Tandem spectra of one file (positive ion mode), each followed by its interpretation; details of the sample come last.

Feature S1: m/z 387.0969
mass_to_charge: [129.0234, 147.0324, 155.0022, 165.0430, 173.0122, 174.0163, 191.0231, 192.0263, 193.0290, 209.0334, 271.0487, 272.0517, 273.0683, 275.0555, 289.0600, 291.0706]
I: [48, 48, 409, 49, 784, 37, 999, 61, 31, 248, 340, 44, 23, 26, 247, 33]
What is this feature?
Reads as metal adduct ion. RT = 0.5 min

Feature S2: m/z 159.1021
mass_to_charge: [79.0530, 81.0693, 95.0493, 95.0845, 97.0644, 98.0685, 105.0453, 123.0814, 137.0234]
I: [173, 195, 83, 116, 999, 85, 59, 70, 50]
ann: ["C6H7+ loss of C2H8O3", "C6H9+ loss of C2H6O3", "C6H7O+ loss of C2H8O2", "C7H11+ loss of CH2O2 + H2O", "C6H9O+ loss of C2H6O2", null, null, "C8H11O+ loss of 2 H2O", null]
Which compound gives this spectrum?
Ion C8H15O3+, likely [M+H]+ of C8H14O3; structure open. RT = 1.1 min

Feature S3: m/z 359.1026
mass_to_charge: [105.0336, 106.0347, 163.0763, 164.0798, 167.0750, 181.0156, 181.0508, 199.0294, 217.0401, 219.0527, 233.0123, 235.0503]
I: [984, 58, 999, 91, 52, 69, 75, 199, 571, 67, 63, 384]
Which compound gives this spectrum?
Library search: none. Ranked ion formulas (unconfirmed): C16H15N4O6+ (96% of fragment height). RT = 2.0 min

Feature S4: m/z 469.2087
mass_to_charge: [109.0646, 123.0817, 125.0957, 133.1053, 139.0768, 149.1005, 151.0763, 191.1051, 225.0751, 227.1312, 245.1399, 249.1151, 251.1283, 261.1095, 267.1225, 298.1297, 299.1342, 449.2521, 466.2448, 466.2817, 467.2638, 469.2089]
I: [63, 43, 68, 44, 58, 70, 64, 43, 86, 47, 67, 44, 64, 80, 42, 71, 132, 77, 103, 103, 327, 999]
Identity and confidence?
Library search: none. No confident formula. RT = 4.3 min

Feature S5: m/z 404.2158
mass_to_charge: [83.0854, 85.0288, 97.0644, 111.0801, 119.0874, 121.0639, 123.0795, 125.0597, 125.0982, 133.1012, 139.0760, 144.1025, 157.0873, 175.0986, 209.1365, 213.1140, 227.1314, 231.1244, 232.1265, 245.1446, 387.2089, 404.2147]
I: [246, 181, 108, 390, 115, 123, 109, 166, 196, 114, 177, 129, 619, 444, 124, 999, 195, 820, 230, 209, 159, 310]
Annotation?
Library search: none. No confident formula. Fragments with one fitting formula: 125.0982 C8H13O+, 83.0854 C6H11+. RT = 4.3 min

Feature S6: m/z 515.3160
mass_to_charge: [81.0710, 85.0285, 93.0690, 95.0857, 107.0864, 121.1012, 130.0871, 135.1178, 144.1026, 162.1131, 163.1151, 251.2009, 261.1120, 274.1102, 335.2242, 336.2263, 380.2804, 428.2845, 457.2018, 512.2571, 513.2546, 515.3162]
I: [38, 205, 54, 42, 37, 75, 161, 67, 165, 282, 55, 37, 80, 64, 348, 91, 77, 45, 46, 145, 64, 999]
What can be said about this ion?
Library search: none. No confident formula. Fragments with one fitting formula: 81.0710 C6H9+. RT = 4.9 min

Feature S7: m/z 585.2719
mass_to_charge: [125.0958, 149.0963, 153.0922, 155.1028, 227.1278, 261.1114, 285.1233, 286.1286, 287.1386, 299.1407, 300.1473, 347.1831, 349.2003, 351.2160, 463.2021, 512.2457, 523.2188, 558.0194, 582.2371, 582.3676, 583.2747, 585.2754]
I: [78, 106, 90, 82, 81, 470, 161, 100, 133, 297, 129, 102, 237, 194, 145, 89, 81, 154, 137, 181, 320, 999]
ann: ["C8H13O+", "C10H13O+", "C9H13O2+", null, null, null, null, "C13H20NO6+", null, "C17H19N2O3+", "C14H22NO6+", "C27H23+", null, null, null, "C32H34NO5+ loss of CH3N3O", null, null, null, null, null, "precursor"]
Annotation?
Best ion formula, uncertain: C33H37N4O6+. Likely class: Tetrapyrroles and derivatives. A better scan would help confirm this. RT = 4.9 min

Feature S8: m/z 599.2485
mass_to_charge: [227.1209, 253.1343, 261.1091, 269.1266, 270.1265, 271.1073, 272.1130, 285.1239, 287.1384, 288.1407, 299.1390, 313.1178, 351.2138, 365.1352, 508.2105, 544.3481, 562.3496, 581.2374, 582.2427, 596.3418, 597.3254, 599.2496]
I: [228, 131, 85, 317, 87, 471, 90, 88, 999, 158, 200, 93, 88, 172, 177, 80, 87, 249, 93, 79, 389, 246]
ann: ["C14H15N2O+", "C16H17N2O+", "C10H17N2O6+", "C11H17N4O4+", null, null, null, null, null, null, null, null, null, "C17H21N2O7+", null, null, null, "C33H33N4O6+ loss of H2O", null, null, null, "precursor"]
Best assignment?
Best ion formula, uncertain: C33H35N4O7+. A better scan would help confirm this. RT = 5.4 min.
Candidates for C33H34N4O7 [M+H]+, with the chance of each: C=CC1=C(C)C(=Cc2[nH]c(C(=O)c3[nH]c(C=C4NC(=O)C(C)=C4C=C)c(C)c3CCC(=O)O)c(CCC(=O)O)c2C)NC1=O, p=25%; none of these, p=75%

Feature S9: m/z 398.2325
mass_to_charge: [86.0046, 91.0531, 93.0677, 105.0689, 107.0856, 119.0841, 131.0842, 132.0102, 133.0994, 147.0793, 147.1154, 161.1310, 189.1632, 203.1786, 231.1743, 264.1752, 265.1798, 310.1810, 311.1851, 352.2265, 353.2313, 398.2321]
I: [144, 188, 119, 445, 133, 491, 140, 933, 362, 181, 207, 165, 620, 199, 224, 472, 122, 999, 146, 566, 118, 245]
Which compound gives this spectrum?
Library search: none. Ranked ion formulas (unconfirmed): C19H32N3O6+ (90% of fragment height). Mass differences fit CH2O2 to 352.2265. RT = 5.8 min

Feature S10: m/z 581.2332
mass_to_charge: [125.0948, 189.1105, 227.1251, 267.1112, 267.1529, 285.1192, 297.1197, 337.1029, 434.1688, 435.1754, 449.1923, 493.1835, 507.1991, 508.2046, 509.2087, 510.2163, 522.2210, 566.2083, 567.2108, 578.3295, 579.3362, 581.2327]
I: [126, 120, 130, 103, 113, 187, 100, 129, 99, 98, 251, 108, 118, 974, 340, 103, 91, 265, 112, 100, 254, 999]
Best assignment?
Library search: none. Ranked ion formulas (unconfirmed): C26H37N4O9S+ (90% of fragment height); C28H39Cl2N4O5+ (90% of fragment height). Mass differences fit C5H8O4 to 449.1923, C6H10O4 to 435.1754. RT = 5.8 min

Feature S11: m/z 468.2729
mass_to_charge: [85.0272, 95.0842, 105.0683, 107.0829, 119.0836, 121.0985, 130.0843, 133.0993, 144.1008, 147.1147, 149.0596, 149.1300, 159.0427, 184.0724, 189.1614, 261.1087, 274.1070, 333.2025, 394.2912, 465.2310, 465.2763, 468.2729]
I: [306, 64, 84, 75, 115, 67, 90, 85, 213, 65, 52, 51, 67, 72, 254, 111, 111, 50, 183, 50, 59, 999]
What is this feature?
Best ion formula, uncertain: C21H43NO8P+. A better scan would help confirm this. RT = 5.8 min

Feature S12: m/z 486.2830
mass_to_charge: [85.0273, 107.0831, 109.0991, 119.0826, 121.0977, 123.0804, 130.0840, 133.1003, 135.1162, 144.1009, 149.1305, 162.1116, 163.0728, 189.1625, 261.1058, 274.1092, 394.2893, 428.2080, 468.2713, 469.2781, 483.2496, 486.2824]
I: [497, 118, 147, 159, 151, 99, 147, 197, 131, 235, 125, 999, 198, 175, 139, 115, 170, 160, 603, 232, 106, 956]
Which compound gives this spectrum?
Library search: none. Ranked ion formulas (unconfirmed): C23H40N3O8+ (88% of fragment height). The first would be C23H39N3O8 as [M+H]+. Assuming C23H40N3O8+: fragment formulas: 468.2713 C23H38N3O7+, 428.2080 C19H30N3O8+, 261.1058 C17H13N2O+, 189.1625 C9H21N2O2+, 163.0728 C5H11N2O4+, 162.1116 C7H16NO3+, 149.1305 C6H17N2O2+, 144.1009 C7H14NO2+, 135.1162 C10H15+, 133.1003 C10H13+, 123.0804 C8H11O+, 121.0977 C4H13N2O2+, 119.0826 C4H11N2O2+, 107.0831 C3H11N2O2+. Mass differences fit H2O to 468.2713. RT = 5.9 min

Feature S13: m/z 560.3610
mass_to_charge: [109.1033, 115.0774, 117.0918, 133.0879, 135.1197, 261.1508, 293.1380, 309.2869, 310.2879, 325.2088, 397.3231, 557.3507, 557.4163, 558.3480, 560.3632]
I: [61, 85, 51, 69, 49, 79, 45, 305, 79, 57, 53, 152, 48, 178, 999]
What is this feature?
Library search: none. No confident formula. Fragments with one fitting formula: 115.0774 C6H11O2+, 109.1033 C8H13+. RT = 8.3 min

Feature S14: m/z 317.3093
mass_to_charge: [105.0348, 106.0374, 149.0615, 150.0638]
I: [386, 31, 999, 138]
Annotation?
Best ion formula, uncertain: C19H41O3+. Some main peaks are unassigned, so the spectrum may be mixed. RT = 8.4 min

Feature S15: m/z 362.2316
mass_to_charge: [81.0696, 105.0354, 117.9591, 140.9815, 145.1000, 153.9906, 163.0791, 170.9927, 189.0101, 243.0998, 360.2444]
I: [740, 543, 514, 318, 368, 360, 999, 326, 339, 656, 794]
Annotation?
Best ion formula, uncertain: C21H32NO4+. A better scan would help confirm this. Some main peaks are unassigned, so the spectrum may be mixed. RT = 11.2 min

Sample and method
Organism or sample type: Homo sapiens
Acquired on: maXis
Preparation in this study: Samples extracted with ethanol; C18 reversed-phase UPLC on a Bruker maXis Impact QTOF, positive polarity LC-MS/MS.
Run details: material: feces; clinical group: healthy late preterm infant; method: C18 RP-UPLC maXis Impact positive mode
